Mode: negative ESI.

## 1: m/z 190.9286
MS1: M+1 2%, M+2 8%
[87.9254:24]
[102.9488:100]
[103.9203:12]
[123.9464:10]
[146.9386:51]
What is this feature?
Reads as inorganic or metal-containing ion. (p = 0.80). tR 1.6 min. Collision energy 57.

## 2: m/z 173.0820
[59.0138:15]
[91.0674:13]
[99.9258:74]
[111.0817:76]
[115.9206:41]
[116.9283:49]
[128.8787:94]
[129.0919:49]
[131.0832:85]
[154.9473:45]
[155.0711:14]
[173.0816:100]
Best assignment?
Ion C8H13O4-, likely [M-H]- of C8H14O4; structure open. Some main peaks are unassigned, so the spectrum may be mixed. tR 1.6 min. Collision energy 57.

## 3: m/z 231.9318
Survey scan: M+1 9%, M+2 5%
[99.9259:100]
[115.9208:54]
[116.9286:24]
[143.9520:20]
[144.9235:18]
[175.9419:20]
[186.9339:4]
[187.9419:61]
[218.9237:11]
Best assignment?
Reads as inorganic or metal-containing ion. (p = 0.80). tR 1.6 min. Collision energy 57.

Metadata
Organism listed for the study: Eggerthella lenta
Instrument: Thermo Q Exactive HF hybrid Orbitrap
Run details: time point: TP3; material: Bacterial culture supernatant; strain: c
Title: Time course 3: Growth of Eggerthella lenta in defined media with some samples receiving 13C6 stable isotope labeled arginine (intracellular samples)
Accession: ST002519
